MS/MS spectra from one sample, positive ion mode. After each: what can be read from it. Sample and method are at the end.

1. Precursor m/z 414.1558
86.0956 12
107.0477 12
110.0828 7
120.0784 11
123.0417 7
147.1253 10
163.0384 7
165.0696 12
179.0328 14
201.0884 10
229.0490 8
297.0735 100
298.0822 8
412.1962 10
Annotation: Low-mass fragments fit 86.0956 C5H12N+. Retention 2.7 min.

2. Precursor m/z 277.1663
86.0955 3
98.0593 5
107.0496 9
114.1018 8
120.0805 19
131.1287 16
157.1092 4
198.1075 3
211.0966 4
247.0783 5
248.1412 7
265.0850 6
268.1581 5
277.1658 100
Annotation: Low-mass fragments fit 131.1287 C5H15N4+, 120.0805 C8H10N+, 114.1018 C5H12N3+, 86.0955 C5H12N+. Commonly read as 120.0805 (phenylalanine immonium), 86.0955 (leucine or isoleucine immonium), though other structures fit. Tentative formulas, best first: C14H21N4O2+ 0.19. Retention 2.5 min.

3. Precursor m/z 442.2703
107.0485 50 C7H7O+
108.0757 13
109.1021 12 C8H13+
152.0397 15
204.1017 11 C12H14NO2+
206.1175 82 C12H16NO2+
212.0664 11 C8H10N3O4+
265.0872 13
277.1987 15
294.2122 25
295.2053 12 C21H27O+
297.0731 13
440.2593 13
442.2708 100 C25H36N3O4+ precursor
Annotation: Ion formula probably C25H36N3O4+. A better scan would help confirm this. Retention 2.5 min.

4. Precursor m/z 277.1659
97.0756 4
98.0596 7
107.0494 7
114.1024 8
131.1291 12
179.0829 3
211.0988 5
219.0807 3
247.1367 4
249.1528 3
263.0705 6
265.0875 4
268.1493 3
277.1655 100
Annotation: Low-mass fragments fit 131.1291 C5H15N4+, 97.0756 C5H9N2+. Tentative formulas, best first: C14H21N4O2+ 0.09. Retention 2.9 min.

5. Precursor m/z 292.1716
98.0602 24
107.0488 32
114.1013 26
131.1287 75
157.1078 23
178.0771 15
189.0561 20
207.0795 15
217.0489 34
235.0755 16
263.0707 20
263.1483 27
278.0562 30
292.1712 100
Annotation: Low-mass fragments fit 157.1078 C6H13N4O+, 131.1287 C5H15N4+. Retention 2.5 min.

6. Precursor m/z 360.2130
86.0956 19 C5H12N+
132.1014 20 C6H14NO2+
156.0996 20
171.0880 9
184.0963 14 C9H14NO3+
185.0181 9 C6H5N2O5+
201.1227 100 C9H17N2O3+
202.1283 10
202.1441 10 C10H20NO3+
208.0058 9
243.0044 10
245.1525 11 C14H19N3O+•
273.1258 12
358.0990 10
Annotation: Ion formula probably C16H30N3O6+. The call may need more than this one scan. Retention 2.5 min.

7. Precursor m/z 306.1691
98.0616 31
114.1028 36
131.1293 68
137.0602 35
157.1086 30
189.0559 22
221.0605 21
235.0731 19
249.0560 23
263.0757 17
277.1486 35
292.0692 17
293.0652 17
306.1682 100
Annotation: Ion formula probably C17H24NO4+. A better scan would help confirm this. Some main peaks are unassigned, so the spectrum may be mixed. Retention 2.5 min.

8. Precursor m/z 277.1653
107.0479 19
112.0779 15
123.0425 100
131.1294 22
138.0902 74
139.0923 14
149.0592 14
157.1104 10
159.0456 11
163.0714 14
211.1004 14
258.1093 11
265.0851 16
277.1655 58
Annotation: Low-mass fragments fit 131.1294 C5H15N4+. Retention 3.0 min.

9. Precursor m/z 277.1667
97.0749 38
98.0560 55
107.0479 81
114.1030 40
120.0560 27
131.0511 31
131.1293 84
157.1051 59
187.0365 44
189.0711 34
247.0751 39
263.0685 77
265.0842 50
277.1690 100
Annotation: Low-mass fragments fit 131.1293 C5H15N4+. Retention 2.8 min.

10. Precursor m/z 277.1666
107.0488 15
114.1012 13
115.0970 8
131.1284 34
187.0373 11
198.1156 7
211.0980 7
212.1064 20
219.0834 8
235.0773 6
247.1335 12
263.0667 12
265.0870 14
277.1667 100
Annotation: Low-mass fragments fit 131.1284 C5H15N4+, 115.0970 C4H11N4+. Retention 2.6 min.

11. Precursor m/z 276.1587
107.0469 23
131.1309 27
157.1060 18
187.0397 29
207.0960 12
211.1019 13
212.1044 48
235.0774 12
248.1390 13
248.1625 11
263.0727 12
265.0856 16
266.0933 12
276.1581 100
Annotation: Losses from the precursor: CO to 248.1625. Retention 2.6 min.

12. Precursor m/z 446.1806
118.0861 4
137.0211 5
179.0331 100 C9H7O4+
180.0368 15
197.0450 8 C9H9O5+
250.1446 6 C14H20NO3+
329.1025 56 C18H17O6+
330.1031 8
331.1062 4
Annotation: Ion formula probably C23H28NO8+. Retention 2.7 min.

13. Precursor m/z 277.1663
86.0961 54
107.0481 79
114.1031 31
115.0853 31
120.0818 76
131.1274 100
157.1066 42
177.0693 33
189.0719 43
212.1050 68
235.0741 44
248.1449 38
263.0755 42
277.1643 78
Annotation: Low-mass fragments fit 115.0853 C5H11N2O+, 86.0961 C5H12N+. Commonly read as 86.0961 (leucine or isoleucine immonium), though other structures fit. Retention 2.5 min.

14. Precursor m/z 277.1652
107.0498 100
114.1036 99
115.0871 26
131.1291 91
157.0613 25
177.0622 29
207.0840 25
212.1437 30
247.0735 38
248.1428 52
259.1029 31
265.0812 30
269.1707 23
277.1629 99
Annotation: Low-mass fragments fit 131.1291 C5H15N4+, 115.0871 C5H11N2O+. Retention 2.9 min.

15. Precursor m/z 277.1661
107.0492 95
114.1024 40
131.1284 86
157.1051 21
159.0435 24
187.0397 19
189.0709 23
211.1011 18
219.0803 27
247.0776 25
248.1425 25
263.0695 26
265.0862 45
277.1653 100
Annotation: Low-mass fragments fit 131.1284 C5H15N4+. Retention 2.5 min.

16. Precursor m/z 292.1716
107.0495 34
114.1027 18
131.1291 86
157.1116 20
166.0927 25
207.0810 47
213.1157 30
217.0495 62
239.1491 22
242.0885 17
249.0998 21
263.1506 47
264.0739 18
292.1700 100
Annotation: Low-mass fragments fit 131.1291 C5H15N4+, 107.0495 C7H7O+. Retention 2.5 min.

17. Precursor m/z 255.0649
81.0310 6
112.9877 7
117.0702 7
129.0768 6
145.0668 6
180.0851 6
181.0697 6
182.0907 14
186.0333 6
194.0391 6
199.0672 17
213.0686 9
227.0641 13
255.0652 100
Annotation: Composition C15H11O4+; not identified further. A better scan would help confirm this. Retention 2.9 min.

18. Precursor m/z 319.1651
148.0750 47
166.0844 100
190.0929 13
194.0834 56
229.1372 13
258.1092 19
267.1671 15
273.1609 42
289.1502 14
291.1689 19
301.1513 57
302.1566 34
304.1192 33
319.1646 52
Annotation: Ion formula probably C17H23N2O4+. A better scan would help confirm this. Some main peaks are unassigned, so the spectrum may be mixed. Retention 2.8 min.

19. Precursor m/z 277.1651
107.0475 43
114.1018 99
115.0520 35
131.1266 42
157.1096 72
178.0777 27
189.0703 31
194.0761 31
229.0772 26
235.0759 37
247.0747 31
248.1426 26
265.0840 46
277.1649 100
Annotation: Low-mass fragments fit 114.1018 C5H12N3+. Retention 2.9 min.

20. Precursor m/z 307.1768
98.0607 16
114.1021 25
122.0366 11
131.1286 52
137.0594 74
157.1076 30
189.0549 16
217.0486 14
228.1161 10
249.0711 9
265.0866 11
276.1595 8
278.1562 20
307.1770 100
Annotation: Low-mass fragments fit 157.1076 C6H13N4O+, 131.1286 C5H15N4+, 98.0607 C5H8NO+. Tentative formulas, best first: C15H23N4O3+ 0.29. Retention 2.5 min.

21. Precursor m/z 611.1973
85.0278 11 C4H5O2+
129.0541 14 C6H9O3+
147.0656 5 C6H11O4+
153.0171 15 C7H5O4+
177.0538 8 C10H9O3+
281.0647 4 C13H13O7+
303.0861 100 C16H15O6+
304.0887 12
345.0982 4 C18H17O7+
413.1234 6 C22H21O8+
431.1351 4 C22H23O9+
449.1411 3
465.1407 8 C22H25O11+
Annotation: Tentatively Hesperidin, COc1ccc(C2CC(=O)c3c(O)cc(OC4OC(COC5OC(C)C(O)C(O)C5O)C(O)C(O)C4O)cc3O2)cc1O or a related isomer (C28H34O15, [M+H]+). Likely class: Flavonoids. Retention 2.7 min.
Structure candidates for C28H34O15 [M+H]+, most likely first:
- Hesperidin, COc1ccc(C2CC(=O)c3c(O)cc(OC4OC(COC5OC(C)C(O)C(O)C5O)C(O)C(O)C4O)cc3O2)cc1O (51%)
- Neohesperidin, COc1ccc(C2CC(=O)c3c(O)cc(OC4OC(CO)C(O)C(O)C4OC4OC(C)C(O)C(O)C4O)cc3O2)cc1O (15%)
- other (34%)

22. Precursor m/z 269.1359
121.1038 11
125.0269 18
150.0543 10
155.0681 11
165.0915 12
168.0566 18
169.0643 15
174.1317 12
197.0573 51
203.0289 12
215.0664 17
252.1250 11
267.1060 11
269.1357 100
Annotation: Ion formula probably C12H22NaO5+. This ion alone may not settle the call. Some main peaks are unassigned, so the spectrum may be mixed. Retention 2.7 min.

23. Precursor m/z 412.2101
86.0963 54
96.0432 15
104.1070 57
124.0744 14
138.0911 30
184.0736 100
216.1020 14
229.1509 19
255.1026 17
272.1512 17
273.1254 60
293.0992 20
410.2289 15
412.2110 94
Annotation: Low-mass fragments fit 104.1070 C5H14NO+, 86.0963 C5H12N+. Commonly read as 104.1070 (choline), though other structures fit. Retention 2.5 min.

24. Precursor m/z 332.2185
84.0818 11 C5H10N+
86.0960 48 C5H12N+
87.1031 9
109.0998 11
110.0726 11
114.1044 7
121.0659 8
153.0882 10
173.1278 100 C8H17N2O2+
174.1350 37
201.1202 44
271.2154 9
280.0551 9
301.1640 8
Annotation: Composition C15H30N3O5+; not identified further. A better scan would help confirm this. Retention 2.5 min.
Structure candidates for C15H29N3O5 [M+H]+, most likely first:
- Ser-Leu-Leu, CC(C)CC(NC(=O)C(CC(C)C)NC(=O)C(N)CO)C(=O)O (17%)
- Ser-Ile-Ile, CCC(C)C(NC(=O)C(NC(=O)C(N)CO)C(C)CC)C(=O)O (9%)
- Ser-Ile-Leu, CCC(C)C(NC(=O)C(N)CO)C(=O)NC(CC(C)C)C(=O)O (5%)
- Ser-Leu-Ile, CCC(C)C(NC(=O)C(CC(C)C)NC(=O)C(N)CO)C(=O)O (4%)
- Leu-Ser-Leu, CC(C)CC(N)C(=O)NC(CO)C(=O)NC(CC(C)C)C(=O)O (3%)
- other (62%)

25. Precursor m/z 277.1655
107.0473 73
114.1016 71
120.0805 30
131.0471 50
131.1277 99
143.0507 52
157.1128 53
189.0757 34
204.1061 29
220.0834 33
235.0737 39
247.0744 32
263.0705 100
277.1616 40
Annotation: Low-mass fragments fit 120.0805 C8H10N+, 114.1016 C5H12N3+. Commonly read as 120.0805 (phenylalanine immonium), though other structures fit. Retention 2.7 min.

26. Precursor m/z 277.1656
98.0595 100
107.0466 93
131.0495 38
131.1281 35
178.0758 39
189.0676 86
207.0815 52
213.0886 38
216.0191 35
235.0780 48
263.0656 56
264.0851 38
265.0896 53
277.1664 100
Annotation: Low-mass fragments fit 131.1281 C5H15N4+. Retention 2.6 min.

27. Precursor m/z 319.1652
79.0529 11
132.0797 11 C9H10N+
134.0591 31 C8H8NO+
136.0721 10
148.0756 100 C9H10NO+
149.0818 14
166.0851 54 C9H12NO2+
194.0817 75 C10H12NO3+
258.1095 12
271.1445 16 C16H19N2O2+
273.1614 14
301.1595 26
302.1530 12
304.1190 30
Annotation: Ion C17H23N2O4+, likely [M+H]+ of C17H22N2O4; structure open. Retention 2.8 min.
Structure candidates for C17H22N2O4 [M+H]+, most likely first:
- CCc1c(Cc2[nH]c(C(=O)O)c(C)c2CC)[nH]c(C(=O)O)c1C (24%)
- other (76%)

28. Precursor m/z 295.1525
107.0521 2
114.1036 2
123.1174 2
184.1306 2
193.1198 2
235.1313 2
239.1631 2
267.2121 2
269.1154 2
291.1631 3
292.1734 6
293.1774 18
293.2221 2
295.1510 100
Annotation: Ion formula probably C14H24NaO5+. This ion alone may not settle the call. Retention 2.9 min.

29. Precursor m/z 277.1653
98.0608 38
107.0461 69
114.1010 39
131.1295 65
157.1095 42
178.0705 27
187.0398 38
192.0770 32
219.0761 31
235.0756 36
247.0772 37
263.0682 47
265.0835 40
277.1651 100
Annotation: Low-mass fragments fit 131.1295 C5H15N4+, 98.0608 C5H8NO+. Retention 2.8 min.
